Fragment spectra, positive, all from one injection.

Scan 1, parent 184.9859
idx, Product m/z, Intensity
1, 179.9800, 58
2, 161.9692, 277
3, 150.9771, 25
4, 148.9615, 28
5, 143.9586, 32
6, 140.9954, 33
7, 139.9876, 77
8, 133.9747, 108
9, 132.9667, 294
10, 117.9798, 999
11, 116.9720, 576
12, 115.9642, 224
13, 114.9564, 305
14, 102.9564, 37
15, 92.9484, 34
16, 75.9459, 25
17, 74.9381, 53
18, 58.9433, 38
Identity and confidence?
Likely inorganic or metal-containing ion. Retention 7.0 min.

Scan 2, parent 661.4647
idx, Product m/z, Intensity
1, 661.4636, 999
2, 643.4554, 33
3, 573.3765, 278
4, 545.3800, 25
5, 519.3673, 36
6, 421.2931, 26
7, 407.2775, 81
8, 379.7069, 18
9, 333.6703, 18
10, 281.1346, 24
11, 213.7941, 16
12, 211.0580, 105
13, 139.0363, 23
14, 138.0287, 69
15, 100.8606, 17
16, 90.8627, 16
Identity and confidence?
C37H66NaO8+; most likely C37H66O8 as [M+Na]+. No structure assigned. A better scan would help confirm this. Retention 7.1 min.
Possible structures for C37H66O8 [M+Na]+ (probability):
  CCCCCCCCCCCCCCCC(=O)OCC(O)COC(=O)CC=CCC1C(O)CC(O)C1C=CC(O)CCCCC: 7%
  Bullatalicin, CCCCCCCCCCC(O)C1CCC(C(O)CCC(O)C2CCC(CCCCCCCC(O)CC3=CC(C)OC3=O)O2)O1: 5%
  CCCCCCCCCCCCCCCC(=O)OC(CO)COC(=O)CC=CCC1C(O)CC(O)C1C=CC(O)CCCCC: 3%
  something else: 85%
Annotated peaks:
  139.0363: C5H8NaO3+
  211.0580: C8H12NaO5+
  545.3800: C31H54NaO6+ loss of C6H12O2
  573.3765: C32H54NaO7+ loss of C5H12O
  643.4554: C37H64NaO7+ loss of H2O
  661.4636: C37H66NaO8+ precursor

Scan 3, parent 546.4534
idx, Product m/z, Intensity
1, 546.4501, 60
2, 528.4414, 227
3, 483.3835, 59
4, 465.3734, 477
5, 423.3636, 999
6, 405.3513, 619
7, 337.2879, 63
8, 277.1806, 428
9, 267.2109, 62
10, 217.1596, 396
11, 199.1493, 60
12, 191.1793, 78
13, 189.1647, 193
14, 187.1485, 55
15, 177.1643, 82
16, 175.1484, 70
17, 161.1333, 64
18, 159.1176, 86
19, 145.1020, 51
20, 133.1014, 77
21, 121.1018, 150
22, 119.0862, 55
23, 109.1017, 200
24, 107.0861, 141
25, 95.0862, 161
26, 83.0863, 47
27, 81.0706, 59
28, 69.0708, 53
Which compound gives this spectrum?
Ion formula C34H60NO4+; adduct and structure open. Retention 7.1 min.
Annotated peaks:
  69.0708: C5H9+
  81.0706: C6H9+
  83.0863: C6H11+
  95.0862: C7H11+
  107.0861: C8H11+
  109.1017: C8H13+
  119.0862: C9H11+
  121.1018: C9H13+
  133.1014: C10H13+
  145.1020: C11H13+
  159.1176: C12H15+
  161.1333: C12H17+
  175.1484: C13H19+
  177.1643: C13H21+
  187.1485: C14H19+
  189.1647: C14H21+
  191.1793: C14H23+
  199.1493: C15H19+
  217.1596: C15H21O+
  267.2109: C20H27+
  277.1806: C17H25O3+
  465.3734: C32H49O2+ loss of C2H11NO2
  483.3835: C32H51O3+ loss of C2H9NO
  528.4414: C34H58NO3+ loss of H2O
  546.4501: C34H60NO4+ precursor

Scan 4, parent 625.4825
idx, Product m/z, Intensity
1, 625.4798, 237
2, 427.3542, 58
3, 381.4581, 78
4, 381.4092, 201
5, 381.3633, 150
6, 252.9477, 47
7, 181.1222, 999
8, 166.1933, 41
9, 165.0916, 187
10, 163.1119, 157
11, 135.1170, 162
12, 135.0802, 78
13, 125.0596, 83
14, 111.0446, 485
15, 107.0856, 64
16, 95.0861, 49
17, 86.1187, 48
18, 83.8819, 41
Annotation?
C40H65O5+; most likely C40H64O5 as [M+H]+. No structure assigned. Retention 7.3 min.
Annotated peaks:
  95.0861: C7H11+
  107.0856: C8H11+
  111.0446: C6H7O2+
  125.0596: C7H9O2+
  135.0802: C9H11O+
  135.1170: C10H15+
  163.1119: C11H15O+
  165.0916: C10H13O2+
  181.1222: C11H17O2+
  381.4092: C26H53O+
  625.4798: C40H65O5+ precursor

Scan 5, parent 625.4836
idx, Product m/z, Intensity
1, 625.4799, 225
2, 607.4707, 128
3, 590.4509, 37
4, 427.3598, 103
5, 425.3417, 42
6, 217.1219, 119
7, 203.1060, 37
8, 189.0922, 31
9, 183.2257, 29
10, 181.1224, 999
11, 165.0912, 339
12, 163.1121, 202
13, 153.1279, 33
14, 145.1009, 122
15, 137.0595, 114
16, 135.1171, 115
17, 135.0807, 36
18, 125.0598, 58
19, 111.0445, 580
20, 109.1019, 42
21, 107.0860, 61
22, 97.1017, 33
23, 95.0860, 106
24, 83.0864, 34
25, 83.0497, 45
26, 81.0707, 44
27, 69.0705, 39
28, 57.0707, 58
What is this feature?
C40H65O5+; most likely C40H64O5 as [M+H]+. No structure assigned. Likely class: Prenol lipids. Retention 7.3 min.
Annotated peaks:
  57.0707: C4H9+
  81.0707: C6H9+
  83.0497: C5H7O+
  95.0860: C7H11+
  107.0860: C8H11+
  109.1019: C8H13+
  111.0445: C6H7O2+
  125.0598: C7H9O2+
  135.1171: C10H15+
  137.0595: C8H9O2+
  145.1009: C11H13+
  163.1121: C11H15O+
  165.0912: C10H13O2+
  181.1224: C11H17O2+
  217.1219: C14H17O2+
  425.3417: C29H45O2+
  427.3598: C29H47O2+ loss of C11H18O3
  607.4707: C40H63O4+ loss of H2O
  625.4799: C40H65O5+ precursor

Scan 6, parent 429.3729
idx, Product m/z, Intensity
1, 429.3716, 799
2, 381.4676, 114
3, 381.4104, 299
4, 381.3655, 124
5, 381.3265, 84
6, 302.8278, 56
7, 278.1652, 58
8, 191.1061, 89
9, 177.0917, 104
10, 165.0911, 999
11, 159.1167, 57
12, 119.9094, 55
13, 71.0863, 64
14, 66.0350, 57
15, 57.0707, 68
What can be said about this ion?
Ion formula probably C29H49O2+. Retention 7.4 min.
Annotated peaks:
  57.0707: C4H9+
  71.0863: C5H11+
  159.1167: C12H15+
  165.0911: C10H13O2+
  177.0917: C11H13O2+
  191.1061: C12H15O2+
  429.3716: C29H49O2+ precursor

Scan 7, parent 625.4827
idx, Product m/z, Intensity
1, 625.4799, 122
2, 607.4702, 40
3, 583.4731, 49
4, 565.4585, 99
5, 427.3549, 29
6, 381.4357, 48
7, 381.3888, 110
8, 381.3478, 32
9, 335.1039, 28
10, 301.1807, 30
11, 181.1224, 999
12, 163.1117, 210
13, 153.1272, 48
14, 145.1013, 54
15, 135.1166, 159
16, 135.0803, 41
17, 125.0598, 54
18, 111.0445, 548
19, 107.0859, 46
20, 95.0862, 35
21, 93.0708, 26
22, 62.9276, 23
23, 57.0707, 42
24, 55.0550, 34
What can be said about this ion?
Ion formula probably C40H65O5+. Retention 7.4 min.
Annotated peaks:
  57.0707: C4H9+
  107.0859: C8H11+
  111.0445: C6H7O2+
  125.0598: C7H9O2+
  135.0803: C9H11O+
  135.1166: C10H15+
  145.1013: C11H13+
  153.1272: C10H17O+
  163.1117: C11H15O+
  181.1224: C11H17O2+
  583.4731: C38H63O4+ loss of C2H2O
  625.4799: C40H65O5+ precursor

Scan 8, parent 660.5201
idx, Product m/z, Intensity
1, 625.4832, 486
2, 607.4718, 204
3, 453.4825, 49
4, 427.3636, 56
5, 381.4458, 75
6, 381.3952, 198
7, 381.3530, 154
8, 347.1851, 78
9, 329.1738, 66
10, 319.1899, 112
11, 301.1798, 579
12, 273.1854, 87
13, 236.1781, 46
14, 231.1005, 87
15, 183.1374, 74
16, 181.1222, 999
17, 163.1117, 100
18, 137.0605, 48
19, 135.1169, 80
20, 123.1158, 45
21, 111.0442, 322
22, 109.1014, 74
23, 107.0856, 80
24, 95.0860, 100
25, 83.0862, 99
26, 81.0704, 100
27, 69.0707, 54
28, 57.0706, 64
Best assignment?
Ion formula probably C40H70NO6+. Retention 7.4 min.
Possible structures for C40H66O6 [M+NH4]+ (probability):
  Cc1c(C)c2c(c(C)c1OCC(=O)CC(CCC(=O)C(C)C)C(=O)O)CCC(C)(CCCC(C)CCCC(C)CCCC(C)C)O2: 11%
  something else: 89%
Annotated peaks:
  57.0706: C4H9+
  69.0707: C5H9+
  81.0704: C6H9+
  83.0862: C6H11+
  95.0860: C7H11+
  107.0856: C8H11+
  109.1014: C8H13+
  111.0442: C6H7O2+
  135.1169: C10H15+
  137.0605: C8H9O2+
  163.1117: C11H15O+
  181.1222: C11H17O2+
  183.1374: C11H19O2+
  273.1854: C18H25O2+
  301.1798: C19H25O3+
  319.1899: C19H27O4+
  329.1738: C20H25O4+
  347.1851: C20H27O5+
  381.3530: C28H45+
  381.4458: C27H57+
  607.4718: C40H63O4+ loss of 2 H2O + NH3
  625.4832: C40H65O5+ loss of H2O + NH3

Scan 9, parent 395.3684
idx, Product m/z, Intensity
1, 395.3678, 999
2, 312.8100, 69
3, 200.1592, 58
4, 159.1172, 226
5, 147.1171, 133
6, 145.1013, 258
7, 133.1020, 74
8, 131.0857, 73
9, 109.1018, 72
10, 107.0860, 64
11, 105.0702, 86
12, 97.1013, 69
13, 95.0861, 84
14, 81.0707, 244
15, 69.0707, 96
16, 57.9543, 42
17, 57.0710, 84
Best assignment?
C29H47+; most likely C29H50O2 as [M+H-2H2O]+. No structure assigned. Likely class: Steroids and steroid derivatives. Retention 7.6 min.
Annotated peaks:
  57.0710: C4H9+
  69.0707: C5H9+
  81.0707: C6H9+
  95.0861: C7H11+
  97.1013: C7H13+
  105.0702: C8H9+
  107.0860: C8H11+
  109.1018: C8H13+
  131.0857: C10H11+
  133.1020: C10H13+
  145.1013: C11H13+
  147.1171: C11H15+
  159.1172: C12H15+
  395.3678: C29H47+ precursor

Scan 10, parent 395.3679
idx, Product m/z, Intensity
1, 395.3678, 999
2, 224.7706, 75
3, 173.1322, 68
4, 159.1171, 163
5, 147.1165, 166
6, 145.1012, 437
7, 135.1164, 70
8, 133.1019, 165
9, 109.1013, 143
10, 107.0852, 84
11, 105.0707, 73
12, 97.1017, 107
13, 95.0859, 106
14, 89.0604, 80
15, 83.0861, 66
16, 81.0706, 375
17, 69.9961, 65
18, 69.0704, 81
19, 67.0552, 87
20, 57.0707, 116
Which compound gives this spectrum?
C29H47+; most likely C29H50O2 as [M+H-2H2O]+. No structure assigned. Likely class: Steroids and steroid derivatives. Retention 7.8 min.
Annotated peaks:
  57.0707: C4H9+
  67.0552: C5H7+
  69.0704: C5H9+
  81.0706: C6H9+
  83.0861: C6H11+
  95.0859: C7H11+
  97.1017: C7H13+
  105.0707: C8H9+
  107.0852: C8H11+
  109.1013: C8H13+
  133.1019: C10H13+
  135.1164: C10H15+
  145.1012: C11H13+
  147.1165: C11H15+
  159.1171: C12H15+
  173.1322: C13H17+
  395.3678: C29H47+ precursor

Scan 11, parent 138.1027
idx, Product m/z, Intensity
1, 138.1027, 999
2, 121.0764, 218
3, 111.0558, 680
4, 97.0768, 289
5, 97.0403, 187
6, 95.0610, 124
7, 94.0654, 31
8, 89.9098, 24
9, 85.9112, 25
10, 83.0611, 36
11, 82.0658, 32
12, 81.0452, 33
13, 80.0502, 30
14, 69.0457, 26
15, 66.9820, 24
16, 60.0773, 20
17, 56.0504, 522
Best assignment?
Ion formula C7H12N3+; adduct and structure open. Retention 8.0 min.
Annotated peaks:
  56.0504: C3H6N+ loss of C4H6N2
  80.0502: C5H6N+ loss of C2H6N2
  81.0452: C4H5N2+ loss of C3H7N
  82.0658: C5H8N+ loss of C2H4N2
  83.0611: C4H7N2+ loss of C3H5N
  94.0654: C6H8N+ loss of CH4N2
  95.0610: C5H7N2+ loss of C2H5N
  97.0768: C5H9N2+ loss of C2H3N
  121.0764: C7H9N2+ loss of NH3
  138.1027: C7H12N3+ precursor

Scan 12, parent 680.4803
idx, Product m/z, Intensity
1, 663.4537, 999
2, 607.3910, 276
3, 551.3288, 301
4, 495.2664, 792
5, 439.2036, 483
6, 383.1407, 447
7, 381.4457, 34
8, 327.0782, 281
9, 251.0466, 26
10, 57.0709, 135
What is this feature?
[M+NH4]+ of C42H63O4P, probably Tris(2,4-di-tert-butylphenyl)phosphate, CC(C)(C)c1ccc(OP(=O)(Oc2ccc(C(C)(C)C)cc2C(C)(C)C)Oc2ccc(C(C)(C)C)cc2C(C)(C)C)c(C(C)(C)C)c1. Likely class: Organic phosphoric acids and derivatives. Retention 8.1 min.
Possible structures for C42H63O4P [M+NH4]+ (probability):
  Tris(2,4-di-tert-butylphenyl)phosphate, CC(C)(C)c1ccc(OP(=O)(Oc2ccc(C(C)(C)C)cc2C(C)(C)C)Oc2ccc(C(C)(C)C)cc2C(C)(C)C)c(C(C)(C)C)c1: 83%
  something else: 17%
Annotated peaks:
  57.0709: C4H9+ (piece *C(C)(C)C)
  327.0782: C18H16O4P+
  383.1407: C22H24O4P+
  439.2036: C26H32O4P+
  495.2664: C30H40O4P+ loss of C12H27N
  551.3288: C34H48O4P+ loss of C8H19N
  607.3910: C38H56O4P+ loss of C4H11N
  663.4537: C42H64O4P+ loss of NH3

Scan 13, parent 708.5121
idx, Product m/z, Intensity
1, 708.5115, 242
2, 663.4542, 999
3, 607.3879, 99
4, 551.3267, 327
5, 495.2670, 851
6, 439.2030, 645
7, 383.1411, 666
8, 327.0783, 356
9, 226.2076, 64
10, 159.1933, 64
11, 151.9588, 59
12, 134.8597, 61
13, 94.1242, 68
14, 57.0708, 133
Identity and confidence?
Mass differences fit C2H7N to 663.4542. Fragments with one fitting formula: 57.0708 C4H9+. Tentative formulas, best first: C37H76NO7P2+, score 0.11. Retention 8.1 min.

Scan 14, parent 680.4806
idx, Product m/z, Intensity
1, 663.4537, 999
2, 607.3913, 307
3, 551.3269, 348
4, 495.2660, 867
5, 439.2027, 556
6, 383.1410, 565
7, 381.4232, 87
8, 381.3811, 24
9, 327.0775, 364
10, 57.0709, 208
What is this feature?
[M+NH4]+ of C42H63O4P, probably Tris(2,4-di-tert-butylphenyl)phosphate, CC(C)(C)c1ccc(OP(=O)(Oc2ccc(C(C)(C)C)cc2C(C)(C)C)Oc2ccc(C(C)(C)C)cc2C(C)(C)C)c(C(C)(C)C)c1. Likely class: Organic phosphoric acids and derivatives. Retention 8.1 min.
Possible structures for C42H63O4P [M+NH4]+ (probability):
  Tris(2,4-di-tert-butylphenyl)phosphate, CC(C)(C)c1ccc(OP(=O)(Oc2ccc(C(C)(C)C)cc2C(C)(C)C)Oc2ccc(C(C)(C)C)cc2C(C)(C)C)c(C(C)(C)C)c1: 83%
  something else: 17%
Annotated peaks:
  57.0709: C4H9+ (piece *C(C)(C)C)
  327.0775: C18H16O4P+
  383.1410: C22H24O4P+
  439.2027: C26H32O4P+
  495.2660: C30H40O4P+ loss of C12H27N
  551.3269: C34H48O4P+ loss of C8H19N
  607.3913: C38H56O4P+ loss of C4H11N
  663.4537: C42H64O4P+ loss of NH3

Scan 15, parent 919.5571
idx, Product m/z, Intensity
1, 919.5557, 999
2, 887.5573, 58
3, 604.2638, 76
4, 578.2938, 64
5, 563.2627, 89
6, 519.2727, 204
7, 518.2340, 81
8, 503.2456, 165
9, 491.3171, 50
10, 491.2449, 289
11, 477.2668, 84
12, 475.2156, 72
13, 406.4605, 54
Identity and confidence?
Ion formula probably C55H75N4O8+. A better scan would help confirm this. Retention 8.3 min.
Annotated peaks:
  518.2340: C34H32NO4+
  563.2627: C33H39O8+
  578.2938: C37H40NO5+
  604.2638: C33H38N3O8+
  919.5557: C55H75N4O8+ precursor

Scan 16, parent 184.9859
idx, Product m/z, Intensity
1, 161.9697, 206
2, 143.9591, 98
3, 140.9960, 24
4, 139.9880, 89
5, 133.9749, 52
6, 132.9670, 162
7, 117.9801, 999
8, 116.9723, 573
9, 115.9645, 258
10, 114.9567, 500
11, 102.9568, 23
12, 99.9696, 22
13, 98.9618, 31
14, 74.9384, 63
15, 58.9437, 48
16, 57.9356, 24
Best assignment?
Likely inorganic or metal-containing ion. Retention 8.4 min.

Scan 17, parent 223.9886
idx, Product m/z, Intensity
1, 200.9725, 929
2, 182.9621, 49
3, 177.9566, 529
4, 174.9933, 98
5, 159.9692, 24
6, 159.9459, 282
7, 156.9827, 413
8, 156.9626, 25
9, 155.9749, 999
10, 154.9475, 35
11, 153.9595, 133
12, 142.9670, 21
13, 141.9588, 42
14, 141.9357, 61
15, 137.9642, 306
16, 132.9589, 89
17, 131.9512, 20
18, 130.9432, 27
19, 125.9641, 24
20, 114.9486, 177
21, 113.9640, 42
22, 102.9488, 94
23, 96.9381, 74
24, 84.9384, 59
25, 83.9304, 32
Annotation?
Likely inorganic or metal-containing ion. Retention 8.4 min.

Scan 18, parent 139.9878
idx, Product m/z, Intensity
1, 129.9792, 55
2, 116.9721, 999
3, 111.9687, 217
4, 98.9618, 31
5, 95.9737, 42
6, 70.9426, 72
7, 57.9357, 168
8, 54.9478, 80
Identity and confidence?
Likely inorganic or metal-containing ion. Retention 8.4 min.

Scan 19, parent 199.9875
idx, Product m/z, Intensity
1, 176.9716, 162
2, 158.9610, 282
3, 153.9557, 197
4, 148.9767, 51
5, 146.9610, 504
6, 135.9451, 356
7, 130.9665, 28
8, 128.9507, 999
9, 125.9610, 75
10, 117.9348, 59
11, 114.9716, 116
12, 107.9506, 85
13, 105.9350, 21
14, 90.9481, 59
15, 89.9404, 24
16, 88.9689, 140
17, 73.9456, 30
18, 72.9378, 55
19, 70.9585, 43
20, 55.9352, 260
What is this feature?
Likely inorganic or metal-containing ion. Retention 8.5 min.

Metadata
Organism: Plumeria rubra
Mass spectrometer: Q Exactive
Sample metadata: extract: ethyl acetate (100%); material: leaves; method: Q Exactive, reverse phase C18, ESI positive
Dataset: sdiv ecometabolomics toydataset
Tags: ecometabolomics
